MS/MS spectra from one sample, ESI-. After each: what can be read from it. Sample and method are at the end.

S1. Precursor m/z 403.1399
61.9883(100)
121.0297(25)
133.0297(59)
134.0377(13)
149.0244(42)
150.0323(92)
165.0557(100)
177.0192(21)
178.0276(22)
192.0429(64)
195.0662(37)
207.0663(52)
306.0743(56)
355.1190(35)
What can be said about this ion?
Ion formula C21H23O8-; adduct and structure open. Confidence 1.00. Collision energy 27.5.
Peak assignments: 121.0297: C7H5O2-; 133.0297: C8H5O2-; 134.0377: C8H6O2-•; 149.0244: C8H5O3-; 150.0323: C8H6O3-•; 165.0557: C9H9O3-; 177.0192: C9H5O4-; 178.0276: C9H6O4-•; 192.0429: C10H8O4-•; 195.0662: C10H11O4-; 207.0663: C11H11O4-; 306.0743: C15H14O7-•; 355.1190: C20H19O6-

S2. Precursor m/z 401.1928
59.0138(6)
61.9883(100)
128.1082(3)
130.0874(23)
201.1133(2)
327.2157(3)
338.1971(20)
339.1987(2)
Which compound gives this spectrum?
Ion formula probably C18H29N2O8-. Confidence 0.53. Collision energy 27.5.
Peak assignments: 59.0138: C2H3O2-; 130.0874: C6H12NO2-

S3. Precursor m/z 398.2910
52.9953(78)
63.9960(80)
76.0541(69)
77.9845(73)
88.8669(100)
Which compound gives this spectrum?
Ion formula probably C22H40NO5-. Collision energy 27.5.

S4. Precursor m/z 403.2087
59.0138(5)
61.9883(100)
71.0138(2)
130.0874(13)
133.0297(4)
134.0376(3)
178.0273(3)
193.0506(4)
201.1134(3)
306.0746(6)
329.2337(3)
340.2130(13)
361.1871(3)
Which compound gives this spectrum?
Ion formula probably C18H31N2O8-. Confidence 0.83. Collision energy 27.5.
Peak assignments: 59.0138: C2H3O2-; 130.0874: C6H12NO2-; 193.0506: C10H9O4-

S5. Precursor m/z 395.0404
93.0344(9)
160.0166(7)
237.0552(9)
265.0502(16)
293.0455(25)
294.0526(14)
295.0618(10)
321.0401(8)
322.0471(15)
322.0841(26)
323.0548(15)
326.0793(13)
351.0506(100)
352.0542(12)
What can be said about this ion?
Ion formula probably C20H11O9-. Confidence 0.83. Collision energy 27.5.
Peak assignments: 265.0502: C16H9O4-; 293.0455: C17H9O5-; 295.0618: C17H11O5-; 351.0506: C19H11O7-

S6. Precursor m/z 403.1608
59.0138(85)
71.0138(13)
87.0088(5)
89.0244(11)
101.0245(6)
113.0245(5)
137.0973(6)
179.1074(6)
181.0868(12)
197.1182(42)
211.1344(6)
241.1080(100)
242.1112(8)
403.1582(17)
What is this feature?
Tentatively CC(=CC=CCC(C)C(O)CC(=O)O)C(=O)OC1OC(CO)C(O)C(O)C1O or a related isomer (C18H28O10, [M-H]-). Confidence 0.50. Collision energy 27.5.
Peak assignments: 59.0138: C2H3O2-; 71.0138: C3H3O2-; 87.0088: C3H3O3-; 89.0244: C3H5O3-; 101.0245: C4H5O3-; 113.0245: C5H5O3-; 137.0973: C9H13O-; 179.1074: C11H15O2-; 181.0868: C10H13O3-; 197.1182: C11H17O3-; 211.1344: C12H19O3-; 241.1080: C12H17O5-; 403.1582: C18H27O10- (precursor)

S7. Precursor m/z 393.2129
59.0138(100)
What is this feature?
Ion C18H33O9-, likely [M-H]- of C18H34O9; structure open. Confidence 0.72. Collision energy 27.5.
Peak assignments: 59.0138: C2H3O2-
Possible structures (probability): CCC(C)COCC1OC(OCC(C)C)C(OC(C)=O)C(O)C1O as [M+HCOO]-, p=0.08; CC(C)(C)OC(=O)CCOCCOCCOCCOCCOCCC(=O)O as [M-H]-, p=0.03; other, p=0.89

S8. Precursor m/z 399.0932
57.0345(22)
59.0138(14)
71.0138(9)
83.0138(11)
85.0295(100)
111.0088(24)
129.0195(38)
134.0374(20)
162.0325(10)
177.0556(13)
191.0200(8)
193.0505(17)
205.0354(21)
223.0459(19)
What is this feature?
Tentatively COc1cc(C=CC(=O)OC(C(=O)O)C(O)C(OC)C(O)C(=O)O)ccc1O or a related isomer (C17H20O11, [M-H]-). Confidence 0.52. Collision energy 27.5.
Peak assignments: 57.0345: C3H5O-; 59.0138: C2H3O2-; 71.0138: C3H3O2-; 83.0138: C4H3O2-; 85.0295: C4H5O2-; 111.0088: C5H3O3-; 129.0195: C5H5O4-; 134.0374: C8H6O2-•; 177.0556: C10H9O3-; 191.0200: C6H7O7-; 193.0505: C10H9O4-; 205.0354: C7H9O7-; 223.0459: C7H11O8-
Possible structures for C17H20O11 [M-H]- (probability): COc1cc(C=CC(=O)OC(C(=O)O)C(O)C(OC)C(O)C(=O)O)ccc1O, p=0.23; other, p=0.77

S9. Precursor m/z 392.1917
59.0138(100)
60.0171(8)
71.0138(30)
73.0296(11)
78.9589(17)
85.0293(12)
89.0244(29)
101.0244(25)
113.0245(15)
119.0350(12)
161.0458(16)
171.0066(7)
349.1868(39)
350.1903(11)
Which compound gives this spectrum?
Ion C17H30NO9-, likely [M-H]- of C17H31NO9; structure open. Confidence 0.87. Collision energy 27.5.
Peak assignments: 59.0138: C2H3O2-; 71.0138: C3H3O2-; 73.0296: C3H5O2-; 85.0293: C4H5O2-; 89.0244: C3H5O3-; 101.0244: C4H5O3-; 113.0245: C5H5O3-; 119.0350: C4H7O4-; 161.0458: C6H9O5-; 349.1868: C16H29O8-

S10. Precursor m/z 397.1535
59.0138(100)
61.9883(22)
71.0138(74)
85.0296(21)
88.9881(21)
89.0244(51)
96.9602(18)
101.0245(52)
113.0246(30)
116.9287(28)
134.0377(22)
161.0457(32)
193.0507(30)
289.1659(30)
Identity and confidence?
Small ions: 161.0457 C6H9O5-, 113.0246 C5H5O3-, 101.0245 C4H5O3-, 89.0244 C3H5O3-, 85.0296 C4H5O2-, 71.0138 C3H3O2-, 59.0138 C2H3O2-. Commonly read as 161.0457 (hexose fragment), 113.0246 (hexuronic acid or hexose fragment), 89.0244 (lactate), though other structures fit. Formula candidates: C16H29O9S- 0.41. Collision energy 27.5.

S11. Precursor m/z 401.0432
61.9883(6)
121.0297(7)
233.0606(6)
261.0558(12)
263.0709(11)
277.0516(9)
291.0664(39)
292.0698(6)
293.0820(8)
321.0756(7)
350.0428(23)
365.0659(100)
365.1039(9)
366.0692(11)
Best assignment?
Ion C20H14ClO7-, likely [M+Cl]- of C20H14O7; structure open. Collision energy 27.5.

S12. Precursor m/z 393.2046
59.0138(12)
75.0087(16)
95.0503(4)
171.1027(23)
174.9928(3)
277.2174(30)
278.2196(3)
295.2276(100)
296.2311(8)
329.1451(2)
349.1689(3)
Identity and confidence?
Losses from the precursor: H3PO4 to 295.2276. Formula candidates: C18H34O7P- 0.82. The first would be C18H35O7P as [M-H]-. If C18H34O7P-: fragment formulas: 295.2276 C18H31O3-, 171.1027 C9H15O3-, 95.0503 C6H7O-, 75.0087 C2H3O3-, 59.0138 C2H3O2-. Collision energy 27.5.

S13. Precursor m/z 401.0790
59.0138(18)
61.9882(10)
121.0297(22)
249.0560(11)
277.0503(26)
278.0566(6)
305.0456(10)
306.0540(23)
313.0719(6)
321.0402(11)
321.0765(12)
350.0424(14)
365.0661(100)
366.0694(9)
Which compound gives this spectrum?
Formula candidates: C12H22N2O9PS- 0.69. If C12H22N2O9PS-: main product ions: 277.0503 C9H13N2O6S-, 249.0560 C8H13N2O5S-, 121.0297 C7H5O2-, 59.0138 C2H3O2-. Collision energy 27.5.

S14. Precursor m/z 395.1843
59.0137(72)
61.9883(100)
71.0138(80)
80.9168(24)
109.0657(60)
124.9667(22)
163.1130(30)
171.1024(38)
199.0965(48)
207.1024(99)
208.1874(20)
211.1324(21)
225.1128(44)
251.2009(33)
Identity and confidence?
Small ions: 171.1024 C9H15O3-, 163.1130 C11H15O-, 109.0657 C7H9O-, 71.0138 C3H3O2-, 59.0137 C2H3O2-. Collision energy 27.5.

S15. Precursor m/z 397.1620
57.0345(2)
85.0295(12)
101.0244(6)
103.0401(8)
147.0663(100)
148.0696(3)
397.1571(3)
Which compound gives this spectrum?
Small ions: 147.0663 C6H11O4-, 103.0401 C4H7O3-, 101.0244 C4H5O3-, 85.0295 C4H5O2-. Collision energy 27.5.

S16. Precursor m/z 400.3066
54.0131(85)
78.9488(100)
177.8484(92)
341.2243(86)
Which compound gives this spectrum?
Ion formula probably C22H42NO5-. Some main peaks are unassigned, so the spectrum may be mixed. Collision energy 27.5.

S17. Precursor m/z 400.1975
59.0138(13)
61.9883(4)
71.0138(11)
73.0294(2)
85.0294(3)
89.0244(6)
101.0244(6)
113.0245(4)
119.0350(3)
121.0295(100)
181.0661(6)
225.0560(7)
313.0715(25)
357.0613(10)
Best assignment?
Formula candidates: C19H30NO8- 0.70. If C19H30NO8-: fragments: 181.0661 C13H9O-, 121.0295 C7H5O2-, 113.0245 C5H5O3-, 101.0244 C4H5O3-, 89.0244 C3H5O3-, 71.0138 C3H3O2-, 59.0138 C2H3O2-. Collision energy 27.5.

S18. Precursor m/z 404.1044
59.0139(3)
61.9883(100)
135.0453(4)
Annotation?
Ion formula probably C12H22NO14-. Confidence 0.52. Collision energy 27.5.
Peak assignments: 135.0453: C8H7O2-

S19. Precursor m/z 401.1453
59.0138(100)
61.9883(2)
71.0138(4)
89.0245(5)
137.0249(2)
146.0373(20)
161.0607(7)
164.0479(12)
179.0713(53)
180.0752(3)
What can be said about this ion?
Tentatively coniferin, COc1cc(C=CCO)ccc1OC1OC(CO)C(O)C(O)C1O or a related isomer (C16H22O8, [M+CH3COO]-). Class: Organooxygen compounds. Confidence 0.65. Collision energy 27.5.
Peak assignments: 59.0138: C2H3O2-; 89.0245: C3H5O3-; 146.0373: C9H6O2-•; 161.0607: C10H9O2-; 164.0479: C9H8O3-•; 179.0713: C10H11O3-
Possible structures for C16H22O8 [M+CH3COO]- (probability): coniferin, COc1cc(C=CCO)ccc1OC1OC(CO)C(O)C(O)C1O, p=0.65; COc1ccc(C=CCO)cc1OC1OC(CO)C(O)C(O)C1O, p=0.03; other, p=0.32

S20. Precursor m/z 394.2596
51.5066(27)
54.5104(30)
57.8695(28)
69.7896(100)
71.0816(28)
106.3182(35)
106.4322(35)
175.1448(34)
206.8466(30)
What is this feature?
Ion formula probably C22H36NO5-. Some main peaks are unassigned, so the spectrum may be mixed. Collision energy 27.5.

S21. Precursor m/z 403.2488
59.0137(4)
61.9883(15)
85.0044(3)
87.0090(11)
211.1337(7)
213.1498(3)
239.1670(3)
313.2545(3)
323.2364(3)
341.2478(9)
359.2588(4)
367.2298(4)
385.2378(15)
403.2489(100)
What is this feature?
Ion formula C24H35O5-; adduct and structure open. Collision energy 27.5.

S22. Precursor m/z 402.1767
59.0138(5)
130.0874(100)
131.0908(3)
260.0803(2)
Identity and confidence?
Formula candidates: C18H28NO9- 0.89. If C18H28NO9-: fragments: 130.0874 C6H12NO2-, 59.0138 C2H3O2-. Collision energy 27.5.

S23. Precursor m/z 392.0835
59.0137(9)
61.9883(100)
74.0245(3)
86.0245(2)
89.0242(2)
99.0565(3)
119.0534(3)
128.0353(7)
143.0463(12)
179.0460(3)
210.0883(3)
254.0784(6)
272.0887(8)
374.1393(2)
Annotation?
Small ions: 143.0463 C5H7N2O3-, 128.0353 C5H6NO3-, 59.0137 C2H3O2-. Formula candidates: C18H19ClN3O3S- 0.10. Collision energy 27.5.

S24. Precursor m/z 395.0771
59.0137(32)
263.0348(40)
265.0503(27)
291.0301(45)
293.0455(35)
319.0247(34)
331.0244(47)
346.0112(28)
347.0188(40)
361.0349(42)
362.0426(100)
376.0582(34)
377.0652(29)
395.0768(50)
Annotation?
Ion formula probably C21H15O8-. Confidence 0.83. Collision energy 27.5.
Peak assignments: 59.0137: C2H3O2-; 265.0503: C16H9O4-; 293.0455: C17H9O5-; 376.0582: C21H12O7-•; 395.0768: C21H15O8- (precursor)

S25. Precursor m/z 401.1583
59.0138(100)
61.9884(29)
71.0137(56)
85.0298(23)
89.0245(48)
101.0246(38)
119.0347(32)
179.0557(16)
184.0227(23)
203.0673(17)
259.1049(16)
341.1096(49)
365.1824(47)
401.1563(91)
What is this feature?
Losses from the precursor: HCl to 365.1824. Small ions: 101.0246 C4H5O3-, 89.0245 C3H5O3-, 85.0298 C4H5O2-, 71.0137 C3H3O2-, 59.0138 C2H3O2-. Commonly read as 89.0245 (lactate), though other structures fit. Collision energy 27.5.

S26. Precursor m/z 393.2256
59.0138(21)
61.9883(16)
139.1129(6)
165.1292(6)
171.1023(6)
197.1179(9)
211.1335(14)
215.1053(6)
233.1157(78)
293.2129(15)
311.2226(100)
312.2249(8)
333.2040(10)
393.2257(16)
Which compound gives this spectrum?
Small ions: 165.1292 C11H17O-, 139.1129 C9H15O-, 59.0138 C2H3O2-. Collision energy 27.5.

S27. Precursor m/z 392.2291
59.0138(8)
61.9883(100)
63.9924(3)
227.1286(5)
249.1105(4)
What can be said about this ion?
Formula candidates: C18H34NO8- 0.89. If C18H34NO8-: main product ions: 227.1286 C12H19O4-, 59.0138 C2H3O2-. Collision energy 27.5.

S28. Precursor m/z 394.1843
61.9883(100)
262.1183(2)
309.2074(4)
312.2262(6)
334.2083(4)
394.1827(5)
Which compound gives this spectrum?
Formula candidates: C16H32N3O4S2- 0.10. Collision energy 27.5.

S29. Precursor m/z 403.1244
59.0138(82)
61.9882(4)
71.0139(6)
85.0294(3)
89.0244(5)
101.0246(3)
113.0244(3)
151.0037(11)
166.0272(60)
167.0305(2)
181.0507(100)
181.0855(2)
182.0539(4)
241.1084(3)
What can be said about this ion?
[M+CH3COO]- of C15H20O9; probably Methyl vanillate glucoside, COC(=O)c1ccc(OC2OC(CO)C(O)C(O)C2O)c(OC)c1 or a near isomer. Confidence 0.86. Collision energy 27.5.
Peak assignments: 59.0138: C2H3O2-; 71.0139: C3H3O2-; 89.0244: C3H5O3-; 166.0272: C8H6O4-•; 181.0507: C9H9O4-
Possible structures for C15H20O9 [M+CH3COO]- (probability): Methyl vanillate glucoside, COC(=O)c1ccc(OC2OC(CO)C(O)C(O)C2O)c(OC)c1, p=0.28; other, p=0.72

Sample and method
Species named by the depositors: Rostellularia procumbens
Instrument: Q Exactive
Project: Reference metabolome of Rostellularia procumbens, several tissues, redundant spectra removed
